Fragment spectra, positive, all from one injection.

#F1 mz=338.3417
81.070;34(C6H9+) 83.086;52(C6H11+)
95.086;40(C7H11+) 97.102;56(C7H13+)
100.076;18(C5H10NO+) 107.086;15(C8H11+)
109.102;28(C8H13+) 111.081;15(C7H11O+)
111.117;30(C8H15+) 114.091;18(C6H12NO+)
121.101;23 123.117;16(C9H15+)
128.107;15(C7H14NO+) 135.117;29(C10H15+)
149.132;18(C11H17+) 303.304;32(C22H39+ (loss of H2O + NH3))
321.315;33(C22H41O+ (loss of NH3)) 338.341;100(precursor)
Best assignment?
Likely formula C22H43NO ([M+H]+, ion C22H44NO+). Likely class: Fatty Acyls. RT = 6.2 min

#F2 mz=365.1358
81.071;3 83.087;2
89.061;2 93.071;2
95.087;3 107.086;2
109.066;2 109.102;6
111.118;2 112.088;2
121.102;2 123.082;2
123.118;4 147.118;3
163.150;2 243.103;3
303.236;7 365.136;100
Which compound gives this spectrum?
Tentative composition C20H22NaO5+. RT = 6.2 min

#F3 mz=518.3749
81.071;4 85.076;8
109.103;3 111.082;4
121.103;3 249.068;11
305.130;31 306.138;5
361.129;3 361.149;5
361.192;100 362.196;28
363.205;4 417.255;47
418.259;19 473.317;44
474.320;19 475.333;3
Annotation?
Neutral losses: C2H7N to 473.317. Low-mass fragments fit 85.076 C4H9N2+. RT = 6.1 min

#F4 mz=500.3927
81.070;69(C6H9+) 83.050;18(C5H7O+)
93.070;16(C7H9+) 95.086;25(C7H11+)
99.044;16(C5H7O2+) 101.060;28(C5H9O2+)
109.101;18(C8H13+) 121.101;14
129.055;21(C6H9O3+) 149.096;20
163.111;21(C11H15O+) 167.106;34(C10H15O2+)
191.106;40(C12H15O2+) 209.117;100(C12H17O3+)
210.120;15 227.131;24(C15H17NO+•)
401.223;28 465.356;15(C28H49O5+ (loss of H2O + NH3))
Identity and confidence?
Tentative composition C28H54NO6+. A better scan would help confirm this. RT = 5.9 min

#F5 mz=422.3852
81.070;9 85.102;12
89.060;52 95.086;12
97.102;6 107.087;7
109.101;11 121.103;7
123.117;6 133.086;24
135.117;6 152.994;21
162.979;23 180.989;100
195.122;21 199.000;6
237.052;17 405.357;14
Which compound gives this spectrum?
Tentative composition C23H52NO5+. Some main peaks are unassigned, so the spectrum may be mixed. RT = 5.9 min

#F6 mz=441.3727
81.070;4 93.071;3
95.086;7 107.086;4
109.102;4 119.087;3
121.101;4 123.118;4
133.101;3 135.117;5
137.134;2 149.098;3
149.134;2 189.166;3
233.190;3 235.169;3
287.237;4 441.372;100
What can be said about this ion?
Likely 11-oxo-alpha-amyrin, CC1CCC2(C)CCC3(C)C(=CC(=O)C4C5(C)CCC(O)C(C)(C)C5CCC43C)C2C1C or a close isomer (C30H48O2, [M+H]+). RT = 6.1 min

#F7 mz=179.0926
95.061;22(C5H7N2+ (loss of C3H4N2O)) 96.056;7(C4H6N3+ (loss of C4H5NO))
97.076;8(C5H9N2+ (loss of C3H2N2O)) 110.071;12(C5H8N3+ (loss of C3H3NO))
111.092;6(C6H11N2+ (loss of C2N2O)) 111.968;7
112.087;9(C5H10N3+ (loss of C3HNO)) 116.972;11
120.056;6(C6H6N3+ (loss of C2H5NO)) 122.071;7(C6H8N3+ (loss of C2H3NO))
136.087;12(C7H10N3+ (loss of HNCO)) 137.082;100(C6H9N4+ (loss of C2H2O))
138.086;7 138.102;13
139.061;5(C5H7N4O+ (loss of C3H4)) 139.098;9
161.082;5(C8H9N4+ (loss of H2O)) 179.093;21(precursor)
Best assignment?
Likely formula C8H10N4O ([M+H]+, ion C8H11N4O+). RT = 6.0 min

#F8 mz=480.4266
81.070;9(C6H9+) 83.087;6
85.077;6 85.102;21(C6H13+)
89.060;100 95.087;7
97.102;8(C7H13+) 109.101;7(C8H13+)
111.117;6(C8H15+) 121.103;6
133.086;67 177.112;17
239.148;12(C10H23O6+) 283.175;24
435.369;18(C24H51O6+ (loss of C2H7N)) 436.373;7
463.370;6 465.378;25
What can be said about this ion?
Likely formula C26H54O6 ([M+NH4]+, ion C26H58NO6+). Likely class: Organooxygen compounds. A better scan would help confirm this. RT = 6.1 min.
Structure candidates for C26H54O6 [M+NH4]+, most likely first: 2-[2-[2-[2-(2-hexadecoxyethoxy)ethoxy]ethoxy]ethoxy]ethanol, CCCCCCCCCCCCCCCCOCCOCCOCCOCCOCCO: 0.39 | something else: 0.61

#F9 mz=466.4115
81.070;26(C6H9+) 83.086;13(C6H11+)
85.102;24(C6H13+) 89.060;100
95.086;26(C7H11+) 97.102;11
107.086;13(C8H11+) 109.102;22(C8H13+)
121.103;11 123.118;11
133.086;62 133.103;13
177.114;11 180.990;56
237.053;13 239.149;36(C10H23O6+)
421.359;11 449.392;11
Best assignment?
Likely formula C25H52O6 ([M+NH4]+, ion C25H56NO6+). A better scan would help confirm this. RT = 5.9 min.
Structure candidates for C25H52O6 [M+NH4]+, most likely first: CCCCCCCCCCCCCCCOCCOCCOCCOCCOCCO: 0.25 | something else: 0.75

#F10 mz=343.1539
81.070;1 89.060;1
95.049;3 105.034;70(C7H5O+)
106.037;7 109.101;1
163.075;100(C10H11O2+) 164.079;14
What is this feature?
Tentatively Di(propylene glycol) dibenzoate, CC(COCC(C)OC(=O)c1ccccc1)OC(=O)c1ccccc1 (C20H22O5, [M+H]+). Likely class: Benzene and substituted derivatives. RT = 6.0 min.
Structure candidates for C20H22O5 [M+H]+, most likely first: Di(propylene glycol) dibenzoate, CC(COCC(C)OC(=O)c1ccccc1)OC(=O)c1ccccc1: 0.61 | 2-(2-benzoyloxypropoxy)propyl benzoate, CC(COC(=O)c1ccccc1)OCC(C)OC(=O)c1ccccc1: 0.11 | 3-(3-benzoyloxypropoxy)propyl benzoate, O=C(OCCCOCCCOC(=O)c1ccccc1)c1ccccc1: 0.10 | 2-(1-benzoyloxypropan-2-yloxy)propyl benzoate, CC(COC(=O)c1ccccc1)OC(C)COC(=O)c1ccccc1: 0.09 | something else: 0.09

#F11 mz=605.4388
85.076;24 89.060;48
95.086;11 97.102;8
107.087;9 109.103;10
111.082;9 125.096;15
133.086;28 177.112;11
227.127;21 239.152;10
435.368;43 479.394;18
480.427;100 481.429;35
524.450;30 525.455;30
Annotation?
Low-mass fragments fit 95.086 C7H11+, 89.060 C4H9O2+, 85.076 C4H9N2+. RT = 6.1 min

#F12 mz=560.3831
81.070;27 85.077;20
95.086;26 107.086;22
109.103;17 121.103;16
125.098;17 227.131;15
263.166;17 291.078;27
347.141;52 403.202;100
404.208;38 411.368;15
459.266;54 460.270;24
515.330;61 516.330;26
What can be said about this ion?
Low-mass fragments fit 107.086 C8H11+, 95.086 C7H11+, 81.070 C6H9+. RT = 6.0 min

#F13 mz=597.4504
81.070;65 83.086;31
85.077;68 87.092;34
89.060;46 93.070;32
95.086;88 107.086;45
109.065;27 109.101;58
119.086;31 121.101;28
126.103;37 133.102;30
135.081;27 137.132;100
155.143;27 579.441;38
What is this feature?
Tentative composition C38H61O5+. This ion alone may not settle the call. RT = 6.1 min

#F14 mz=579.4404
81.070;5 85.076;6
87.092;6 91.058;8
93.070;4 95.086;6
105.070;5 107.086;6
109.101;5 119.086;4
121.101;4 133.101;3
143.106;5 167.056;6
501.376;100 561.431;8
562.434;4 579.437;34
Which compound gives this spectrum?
Ion formula C38H59O4+; adduct and structure open. A better scan would help confirm this. RT = 6.1 min

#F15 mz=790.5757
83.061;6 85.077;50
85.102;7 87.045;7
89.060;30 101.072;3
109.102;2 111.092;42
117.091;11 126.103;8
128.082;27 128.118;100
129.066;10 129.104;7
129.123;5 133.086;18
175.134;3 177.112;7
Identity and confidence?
Low-mass fragments fit 129.066 C5H9N2O2+, 117.091 C6H13O2+, 111.092 C6H11N2+, 89.060 C4H9O2+, 85.102 C6H13+, 85.077 C4H9N2+, 83.061 C4H7N2+. RT = 6.1 min

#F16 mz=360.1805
81.071;2 95.050;2
95.087;3 105.034;38(C7H5O+)
106.037;3 109.102;2
121.102;1 123.118;2
149.061;2 163.075;100(C10H11O2+)
164.081;11
Best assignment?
Tentatively Di(propylene glycol) dibenzoate, CC(COCC(C)OC(=O)c1ccccc1)OC(=O)c1ccccc1 (C20H22O5, [M+NH4]+). Likely class: Benzene and substituted derivatives. RT = 6.0 min.
Structure candidates for C20H22O5 [M+NH4]+, most likely first: Di(propylene glycol) dibenzoate, CC(COCC(C)OC(=O)c1ccccc1)OC(=O)c1ccccc1: 0.63 | 2-(2-benzoyloxypropoxy)propyl benzoate, CC(COC(=O)c1ccccc1)OCC(C)OC(=O)c1ccccc1: 0.14 | 2-(1-benzoyloxypropan-2-yloxy)propyl benzoate, CC(COC(=O)c1ccccc1)OC(C)COC(=O)c1ccccc1: 0.06 | 3-(3-benzoyloxypropoxy)propyl benzoate, O=C(OCCCOCCCOC(=O)c1ccccc1)c1ccccc1: 0.04 | something else: 0.13

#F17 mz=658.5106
81.070;12(C6H9+) 83.086;8(C6H11+)
85.077;9 85.102;25(C6H13+)
87.045;11(C4H7O2+) 89.060;100(C4H9O2+)
95.086;16(C7H11+) 97.102;9(C7H13+)
107.086;12(C8H11+) 109.103;11
117.091;12(C6H13O2+) 125.096;13
133.086;64 137.134;9
177.112;25(C8H17O4+) 189.112;10(C9H17O4+)
447.346;9 579.439;13
What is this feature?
Tentative composition C33H72NO11+. RT = 6.0 min.
Structure candidates for C33H68O11 [M+NH4]+, most likely first: C13-Alcohol-10-ethoxylate, CCCCCCCCCCCCCOCCOCCOCCOCCOCCOCCOCCOCCOCCOCCO: 0.25 | CC(C)CCCCCCCCCCOCCOCCOCCOCCOCCOCCOCCOCCOCCOCCO: 0.03 | something else: 0.72

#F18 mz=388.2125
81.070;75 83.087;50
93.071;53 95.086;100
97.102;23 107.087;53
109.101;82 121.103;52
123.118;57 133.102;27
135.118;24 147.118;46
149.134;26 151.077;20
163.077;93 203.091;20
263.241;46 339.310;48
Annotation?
Likely formula C22H26O5 ([M+NH4]+, ion C22H30NO5+). RT = 6.0 min

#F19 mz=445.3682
81.070;34(C6H9+) 89.060;42
95.086;44(C7H11+) 107.086;26(C8H11+)
109.102;30(C8H13+) 123.081;57
151.076;31(C9H11O2+) 151.096;28
169.086;22(C9H13O3+) 175.112;22(C12H15O+)
191.106;39(C12H15O2+) 287.200;21(C19H27O2+)
291.268;18(C20H35O+) 347.315;20
348.319;19 409.347;30(C29H45O+ (loss of 2 H2O))
427.357;100(C29H47O2+ (loss of H2O)) 428.359;45
Identity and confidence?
Tentative composition C29H49O3+. RT = 6.0 min

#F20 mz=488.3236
81.071;6 83.087;6
85.102;14(C6H13+) 89.060;100(C4H9O2+)
90.064;5 93.071;4
97.103;5 107.071;8(C4H11O3+)
109.066;5 109.103;5
121.103;4 133.086;48
151.098;4 177.115;11(C11H15NO+•)
195.123;43(C8H19O5+) 285.283;4
391.342;95(C22H47O5+ (loss of H3NO3S)) 392.344;27
What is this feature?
Likely CCCCCCCCCCCCCCOCCOCCOCCOCCOS(=O)(=O)O or a close isomer (C22H46O8S, [M+NH4]+). Likely class: Organic sulfuric acids and derivatives. RT = 6.0 min.
Structure candidates for C22H46O8S [M+NH4]+, most likely first: CCCCCCCCCCCCCCOCCOCCOCCOCCOS(=O)(=O)O: 0.73 | something else: 0.27

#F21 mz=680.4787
85.077;5 87.045;7
117.091;6 327.077;10(C18H16O4P+)
383.140;33(C22H24O4P+) 384.143;8
439.203;58(C26H32O4P+) 440.207;17
495.265;100(C30H40O4P+) 496.269;39
501.375;4 551.328;48(C34H48O4P+)
552.332;20 607.391;50(C38H56O4P+ (loss of C4H11N))
608.393;26 609.399;4
663.453;34(C42H64O4P+ (loss of NH3)) 664.456;19
Identity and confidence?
[M+NH4]+ of C42H63O4P, probably Tris(2,4-di-tert-butylphenyl)phosphate, CC(C)(C)c1ccc(OP(=O)(Oc2ccc(C(C)(C)C)cc2C(C)(C)C)Oc2ccc(C(C)(C)C)cc2C(C)(C)C)c(C(C)(C)C)c1. Likely class: Organic phosphoric acids and derivatives. RT = 6.1 min.
Structure candidates for C42H63O4P [M+NH4]+, most likely first: Tris(2,4-di-tert-butylphenyl)phosphate, CC(C)(C)c1ccc(OP(=O)(Oc2ccc(C(C)(C)C)cc2C(C)(C)C)Oc2ccc(C(C)(C)C)cc2C(C)(C)C)c(C(C)(C)C)c1: 0.84 | something else: 0.16

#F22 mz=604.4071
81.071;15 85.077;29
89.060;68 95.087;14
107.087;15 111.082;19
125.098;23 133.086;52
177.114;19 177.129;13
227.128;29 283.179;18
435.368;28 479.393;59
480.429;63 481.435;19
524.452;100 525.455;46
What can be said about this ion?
Tentative composition C28H62NO10S+. The call may need more than this one scan. RT = 6.1 min

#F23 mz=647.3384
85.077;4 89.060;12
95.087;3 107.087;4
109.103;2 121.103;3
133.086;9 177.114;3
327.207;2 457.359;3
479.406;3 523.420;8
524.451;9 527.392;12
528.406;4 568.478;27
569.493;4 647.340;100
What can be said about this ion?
Low-mass fragments fit 89.060 C4H9O2+. RT = 6.1 min

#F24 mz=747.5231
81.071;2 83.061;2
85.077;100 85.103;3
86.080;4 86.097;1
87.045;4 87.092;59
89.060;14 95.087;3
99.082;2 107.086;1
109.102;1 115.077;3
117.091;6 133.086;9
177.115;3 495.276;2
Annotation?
Tentative composition C38H76NaO12+. This ion alone may not settle the call. Some main peaks are unassigned, so the spectrum may be mixed. RT = 6.2 min

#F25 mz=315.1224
95.050;1 105.034;19(C7H5O+)
106.037;2 149.060;100(C9H9O2+)
150.063;12
Identity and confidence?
Likely Diethylene glycol dibenzoate, O=C(OCCOCCOC(=O)c1ccccc1)c1ccccc1 or a close isomer (C18H18O5, [M+H]+). RT = 6.0 min.
Structure candidates for C18H18O5 [M+H]+, most likely first: Diethylene glycol dibenzoate, O=C(OCCOCCOC(=O)c1ccccc1)c1ccccc1: 0.42 | something else: 0.58

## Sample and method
Listed for the study as a whole: Homo sapiens, environmental samples
Acquired on: Orbitrap (Q-Exactive)
Study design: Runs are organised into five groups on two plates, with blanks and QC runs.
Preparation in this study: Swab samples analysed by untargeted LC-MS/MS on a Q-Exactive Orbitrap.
Sample: material: swab
Accession: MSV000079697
